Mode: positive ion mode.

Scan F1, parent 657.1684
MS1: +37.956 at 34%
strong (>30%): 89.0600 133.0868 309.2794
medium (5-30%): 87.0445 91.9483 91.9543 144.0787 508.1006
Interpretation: By mass alone: 89.0600 C4H9O2+, 87.0445 C4H7O2+. Commonly read as 89.0600 (polyethylene glycol unit), though other structures fit. No confident formula. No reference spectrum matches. Eluted at 3.2 min. Collision energy 27.5.

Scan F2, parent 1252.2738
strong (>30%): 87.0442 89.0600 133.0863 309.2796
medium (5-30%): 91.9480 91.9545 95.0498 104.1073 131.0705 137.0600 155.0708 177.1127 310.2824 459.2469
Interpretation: By mass alone: 104.1073 C5H14NO+, 89.0600 C4H9O2+, 87.0442 C4H7O2+. Commonly read as 104.1073 (choline), 89.0600 (polyethylene glycol unit), though other structures fit. No confident formula. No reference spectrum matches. Eluted at 3.2 min. Collision energy 27.5.

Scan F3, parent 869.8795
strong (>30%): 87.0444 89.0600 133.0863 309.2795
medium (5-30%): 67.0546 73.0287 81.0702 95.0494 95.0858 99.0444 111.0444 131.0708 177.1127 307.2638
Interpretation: Reads as multiply charged ion. Another ion of the same compound would help confirm this. (p = 0.90) The spectrum may be mixed. Eluted at 3.3 min. Collision energy 27.5.

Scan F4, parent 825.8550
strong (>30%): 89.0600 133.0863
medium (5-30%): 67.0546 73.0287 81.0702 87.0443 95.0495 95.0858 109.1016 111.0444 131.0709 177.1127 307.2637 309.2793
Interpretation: Reads as multiply charged ion. Another ion of the same compound would help confirm this. (p = 0.90) The spectrum may be mixed. Eluted at 3.1 min. Collision energy 27.5.

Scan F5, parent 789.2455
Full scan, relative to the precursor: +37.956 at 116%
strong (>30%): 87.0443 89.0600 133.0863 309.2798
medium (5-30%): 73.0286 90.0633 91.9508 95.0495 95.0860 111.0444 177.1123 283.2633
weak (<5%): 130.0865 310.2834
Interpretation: By mass alone: 95.0860 C7H11+, 89.0600 C4H9O2+, 87.0443 C4H7O2+, 73.0286 C3H5O2+. Commonly read as 89.0600 (polyethylene glycol unit), though other structures fit. No confident formula. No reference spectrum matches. Eluted at 3.1 min. Collision energy 27.5.

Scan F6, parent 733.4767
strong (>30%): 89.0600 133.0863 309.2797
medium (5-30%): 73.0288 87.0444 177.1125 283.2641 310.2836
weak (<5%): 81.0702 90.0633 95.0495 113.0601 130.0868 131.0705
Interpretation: By mass alone: 89.0600 C4H9O2+, 87.0444 C4H7O2+, 73.0288 C3H5O2+. Commonly read as 89.0600 (polyethylene glycol unit), though other structures fit. Formula candidates: C38H69O13+ (score 0.09, explains 88%). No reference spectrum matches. The spectrum may be mixed. Eluted at 3.1 min. Collision energy 27.5.

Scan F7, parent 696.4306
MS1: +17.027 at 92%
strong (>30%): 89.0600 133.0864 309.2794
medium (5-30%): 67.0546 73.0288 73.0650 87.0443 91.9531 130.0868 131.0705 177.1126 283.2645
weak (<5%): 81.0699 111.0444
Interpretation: Likely HO-PEG15-OH, OCCOCCOCCOCCOCCOCCOCCOCCOCCOCCOCCOCCOCCOCCOCCO (C30H62O16, [M+NH4]+). Class: Organooxygen compounds. (p = 0.84). Eluted at 3.1 min. Collision energy 27.5.
Peaks: 67.0546: C5H7+; 73.0288: C3H5O2+; 73.0650: C4H9O+; 81.0699: C6H9+; 87.0443: C4H7O2+; 89.0600: C4H9O2+ (*CCOCCO); 111.0444: C6H7O2+; 131.0705: C6H11O3+; 133.0864: C6H13O3+ (*CCOCCOCCO); 177.1126: C8H17O4+ (*CCOCCOCCOCCO); 283.2645: C18H35O2+; 309.2794: C20H37O2+
Candidates for C30H62O16 [M+NH4]+, with the chance of each: HO-PEG15-OH, OCCOCCOCCOCCOCCOCCOCCOCCOCCOCCOCCOCCOCCOCCOCCO 84%; not listed 16%

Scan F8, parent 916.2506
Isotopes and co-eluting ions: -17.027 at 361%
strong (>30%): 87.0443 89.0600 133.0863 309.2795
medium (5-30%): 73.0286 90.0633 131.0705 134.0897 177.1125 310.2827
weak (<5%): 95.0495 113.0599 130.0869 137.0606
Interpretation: By mass alone: 89.0600 C4H9O2+, 87.0443 C4H7O2+, 73.0286 C3H5O2+. Commonly read as 89.0600 (polyethylene glycol unit), though other structures fit. No confident formula. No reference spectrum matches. Eluted at 3.1 min. Collision energy 27.5.

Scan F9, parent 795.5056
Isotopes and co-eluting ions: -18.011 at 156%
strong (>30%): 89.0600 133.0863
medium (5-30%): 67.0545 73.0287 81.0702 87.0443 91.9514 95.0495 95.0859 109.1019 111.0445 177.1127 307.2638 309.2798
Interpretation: By mass alone: 109.1019 C8H13+, 95.0859 C7H11+, 89.0600 C4H9O2+, 87.0443 C4H7O2+, 81.0702 C6H9+, 73.0287 C3H5O2+, 67.0545 C5H7+. Commonly read as 89.0600 (polyethylene glycol unit), though other structures fit. No confident formula. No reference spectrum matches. Eluted at 3.2 min. Collision energy 27.5.

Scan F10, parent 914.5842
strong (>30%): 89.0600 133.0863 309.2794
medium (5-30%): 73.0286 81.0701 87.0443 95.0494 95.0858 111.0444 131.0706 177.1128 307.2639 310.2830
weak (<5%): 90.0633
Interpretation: By mass alone: 95.0858 C7H11+, 89.0600 C4H9O2+, 87.0443 C4H7O2+, 81.0701 C6H9+, 73.0286 C3H5O2+. Commonly read as 89.0600 (polyethylene glycol unit), though other structures fit. No confident formula. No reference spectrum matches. The spectrum may be mixed. Eluted at 3.1 min. Collision energy 27.5.

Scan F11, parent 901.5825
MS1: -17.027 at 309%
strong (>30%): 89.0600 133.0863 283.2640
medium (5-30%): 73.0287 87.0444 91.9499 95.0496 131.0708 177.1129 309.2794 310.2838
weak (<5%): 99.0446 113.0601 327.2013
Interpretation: By mass alone: 89.0600 C4H9O2+, 87.0444 C4H7O2+, 73.0287 C3H5O2+. Commonly read as 89.0600 (polyethylene glycol unit), though other structures fit. No confident formula. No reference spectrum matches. Eluted at 3.2 min. Collision energy 27.5.

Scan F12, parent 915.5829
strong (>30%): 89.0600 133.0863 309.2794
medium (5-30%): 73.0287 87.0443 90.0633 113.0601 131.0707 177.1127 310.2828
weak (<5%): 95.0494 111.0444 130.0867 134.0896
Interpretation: By mass alone: 89.0600 C4H9O2+, 87.0443 C4H7O2+, 73.0287 C3H5O2+. Commonly read as 89.0600 (polyethylene glycol unit), though other structures fit. No confident formula. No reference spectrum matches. The spectrum may be mixed. Eluted at 3.1 min. Collision energy 27.5.

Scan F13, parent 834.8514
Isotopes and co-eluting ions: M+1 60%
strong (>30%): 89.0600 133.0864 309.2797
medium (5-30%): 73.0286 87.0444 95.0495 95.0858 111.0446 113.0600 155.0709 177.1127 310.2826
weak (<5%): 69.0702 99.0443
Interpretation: By mass alone: 95.0858 C7H11+, 89.0600 C4H9O2+, 87.0444 C4H7O2+, 73.0286 C3H5O2+. Commonly read as 89.0600 (polyethylene glycol unit), though other structures fit. No confident formula. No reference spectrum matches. Eluted at 3.2 min. Collision energy 27.5.

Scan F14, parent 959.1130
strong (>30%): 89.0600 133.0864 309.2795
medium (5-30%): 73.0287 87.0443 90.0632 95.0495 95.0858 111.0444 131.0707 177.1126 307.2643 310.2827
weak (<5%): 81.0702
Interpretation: By mass alone: 95.0858 C7H11+, 89.0600 C4H9O2+, 87.0443 C4H7O2+, 73.0287 C3H5O2+. Commonly read as 89.0600 (polyethylene glycol unit), though other structures fit. No confident formula. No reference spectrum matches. The spectrum may be mixed. Eluted at 3.0 min. Collision energy 27.5.

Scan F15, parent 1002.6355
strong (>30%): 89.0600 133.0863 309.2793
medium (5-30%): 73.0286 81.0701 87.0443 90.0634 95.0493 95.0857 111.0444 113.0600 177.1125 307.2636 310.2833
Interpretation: By mass alone: 95.0857 C7H11+, 89.0600 C4H9O2+, 87.0443 C4H7O2+, 81.0701 C6H9+, 73.0286 C3H5O2+. Commonly read as 89.0600 (polyethylene glycol unit), though other structures fit. No confident formula. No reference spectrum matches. The spectrum may be mixed. Eluted at 2.9 min. Collision energy 27.5.

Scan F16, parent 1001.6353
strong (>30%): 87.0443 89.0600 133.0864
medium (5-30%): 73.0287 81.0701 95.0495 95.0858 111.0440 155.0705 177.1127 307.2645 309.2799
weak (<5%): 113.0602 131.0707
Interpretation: By mass alone: 95.0858 C7H11+, 89.0600 C4H9O2+, 87.0443 C4H7O2+, 81.0701 C6H9+, 73.0287 C3H5O2+. Commonly read as 89.0600 (polyethylene glycol unit), though other structures fit. No confident formula. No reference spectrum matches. The spectrum may be mixed. Eluted at 2.9 min. Collision energy 27.5.

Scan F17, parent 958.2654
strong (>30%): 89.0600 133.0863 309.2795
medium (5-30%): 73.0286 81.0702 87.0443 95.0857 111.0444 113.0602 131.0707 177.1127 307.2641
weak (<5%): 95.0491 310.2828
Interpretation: By mass alone: 95.0857 C7H11+, 89.0600 C4H9O2+, 87.0443 C4H7O2+, 81.0702 C6H9+, 73.0286 C3H5O2+. Commonly read as 89.0600 (polyethylene glycol unit), though other structures fit. No confident formula. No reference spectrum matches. The spectrum may be mixed. Eluted at 3.2 min. Collision energy 27.5.

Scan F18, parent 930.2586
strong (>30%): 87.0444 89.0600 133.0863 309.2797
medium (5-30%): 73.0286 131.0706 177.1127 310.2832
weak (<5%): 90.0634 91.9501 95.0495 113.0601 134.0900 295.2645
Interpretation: By mass alone: 89.0600 C4H9O2+, 87.0444 C4H7O2+, 73.0286 C3H5O2+. Commonly read as 89.0600 (polyethylene glycol unit), though other structures fit. No confident formula. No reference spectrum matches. Eluted at 3.2 min. Collision energy 27.5.

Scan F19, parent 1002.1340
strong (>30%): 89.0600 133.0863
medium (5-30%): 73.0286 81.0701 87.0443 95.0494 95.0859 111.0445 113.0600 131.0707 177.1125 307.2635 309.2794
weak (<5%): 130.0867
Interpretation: By mass alone: 95.0859 C7H11+, 89.0600 C4H9O2+, 87.0443 C4H7O2+, 81.0701 C6H9+, 73.0286 C3H5O2+. Commonly read as 89.0600 (polyethylene glycol unit), though other structures fit. No confident formula. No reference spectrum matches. The spectrum may be mixed. Eluted at 2.9 min. Collision energy 27.5.

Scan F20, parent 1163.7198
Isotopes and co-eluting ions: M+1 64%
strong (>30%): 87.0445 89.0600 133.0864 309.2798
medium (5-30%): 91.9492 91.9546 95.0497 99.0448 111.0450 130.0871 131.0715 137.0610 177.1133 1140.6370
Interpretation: By mass alone: 89.0600 C4H9O2+, 87.0445 C4H7O2+. Commonly read as 89.0600 (polyethylene glycol unit), though other structures fit. No confident formula. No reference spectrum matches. Eluted at 3.2 min. Collision energy 27.5.

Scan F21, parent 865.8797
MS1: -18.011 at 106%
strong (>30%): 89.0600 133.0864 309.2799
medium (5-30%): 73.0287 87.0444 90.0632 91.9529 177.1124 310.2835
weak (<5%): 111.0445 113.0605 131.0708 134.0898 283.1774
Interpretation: By mass alone: 89.0600 C4H9O2+, 87.0444 C4H7O2+, 73.0287 C3H5O2+. Commonly read as 89.0600 (polyethylene glycol unit), though other structures fit. No confident formula. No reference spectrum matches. Eluted at 3.1 min. Collision energy 27.5.

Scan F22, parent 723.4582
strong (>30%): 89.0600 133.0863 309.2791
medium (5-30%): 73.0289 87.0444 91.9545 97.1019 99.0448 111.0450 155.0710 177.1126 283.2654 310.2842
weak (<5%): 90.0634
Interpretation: By mass alone: 97.1019 C7H13+, 89.0600 C4H9O2+, 87.0444 C4H7O2+, 73.0289 C3H5O2+. Commonly read as 89.0600 (polyethylene glycol unit), though other structures fit. No confident formula. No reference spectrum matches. Eluted at 3.2 min. Collision energy 27.5.

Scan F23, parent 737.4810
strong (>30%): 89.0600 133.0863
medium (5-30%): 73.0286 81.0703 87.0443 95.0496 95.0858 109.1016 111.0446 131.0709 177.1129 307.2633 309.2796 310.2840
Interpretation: By mass alone: 109.1016 C8H13+, 95.0858 C7H11+, 89.0600 C4H9O2+, 87.0443 C4H7O2+, 81.0703 C6H9+, 73.0286 C3H5O2+. Commonly read as 89.0600 (polyethylene glycol unit), though other structures fit. Formula candidates: C41H69O11+ (score 0.16, explains 93%). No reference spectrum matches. Eluted at 3.0 min. Collision energy 27.5.

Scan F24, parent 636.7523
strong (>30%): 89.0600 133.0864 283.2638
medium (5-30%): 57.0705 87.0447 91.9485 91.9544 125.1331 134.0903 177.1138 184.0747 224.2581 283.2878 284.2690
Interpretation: By mass alone: 125.1331 C9H17+, 89.0600 C4H9O2+, 87.0447 C4H7O2+, 57.0705 C4H9+. Commonly read as 89.0600 (polyethylene glycol unit), though other structures fit. No confident formula. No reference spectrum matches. The spectrum may be mixed. Eluted at 3.2 min. Collision energy 27.5.

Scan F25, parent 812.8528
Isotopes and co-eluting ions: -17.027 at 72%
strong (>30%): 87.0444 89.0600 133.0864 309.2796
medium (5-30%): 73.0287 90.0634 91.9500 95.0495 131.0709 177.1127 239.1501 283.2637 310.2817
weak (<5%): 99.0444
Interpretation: By mass alone: 89.0600 C4H9O2+, 87.0444 C4H7O2+, 73.0287 C3H5O2+. Commonly read as 89.0600 (polyethylene glycol unit), though other structures fit. No confident formula. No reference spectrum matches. Eluted at 3.2 min. Collision energy 27.5.

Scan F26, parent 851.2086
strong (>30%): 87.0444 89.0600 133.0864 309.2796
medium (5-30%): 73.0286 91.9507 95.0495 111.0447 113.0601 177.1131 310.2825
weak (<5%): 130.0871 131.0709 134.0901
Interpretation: By mass alone: 89.0600 C4H9O2+, 87.0444 C4H7O2+, 73.0286 C3H5O2+. Commonly read as 89.0600 (polyethylene glycol unit), though other structures fit. No confident formula. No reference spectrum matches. Eluted at 3.2 min. Collision energy 27.5.

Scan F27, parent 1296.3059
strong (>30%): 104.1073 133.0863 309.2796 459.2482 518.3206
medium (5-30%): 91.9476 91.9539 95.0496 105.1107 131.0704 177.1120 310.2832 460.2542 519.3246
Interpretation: By mass alone: 104.1073 C5H14NO+. Commonly read as 104.1073 (choline), though other structures fit. No confident formula. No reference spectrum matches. Eluted at 3.2 min. Collision energy 27.5.

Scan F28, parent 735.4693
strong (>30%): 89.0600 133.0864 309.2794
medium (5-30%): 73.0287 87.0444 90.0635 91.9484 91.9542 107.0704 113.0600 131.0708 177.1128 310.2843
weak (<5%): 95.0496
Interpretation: By mass alone: 107.0704 C4H11O3+, 89.0600 C4H9O2+, 87.0444 C4H7O2+, 73.0287 C3H5O2+. Commonly read as 89.0600 (polyethylene glycol unit), though other structures fit. Formula candidates: C41H67O11+ (score 0.22, explains 79%). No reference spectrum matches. The spectrum may be mixed. Eluted at 3.1 min. Collision energy 27.5.

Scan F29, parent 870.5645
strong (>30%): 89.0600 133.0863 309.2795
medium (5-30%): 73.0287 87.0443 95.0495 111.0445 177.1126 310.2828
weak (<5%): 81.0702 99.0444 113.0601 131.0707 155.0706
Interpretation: By mass alone: 89.0600 C4H9O2+, 87.0443 C4H7O2+, 73.0287 C3H5O2+. Commonly read as 89.0600 (polyethylene glycol unit), though other structures fit. No confident formula. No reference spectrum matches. The spectrum may be mixed. Eluted at 3.3 min. Collision energy 27.5.

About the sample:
Species: Mus musculus
MS platform: Thermo Q Exactive Orbitrap
Treatment: vehicle
Material: blood plasma
Medium: control diet
Run details: diet: ctrl; chromatography: Reversed phase; Thermo Acclaim C30 (150 x 2.1mm,3um); sample source: Plasma
Title: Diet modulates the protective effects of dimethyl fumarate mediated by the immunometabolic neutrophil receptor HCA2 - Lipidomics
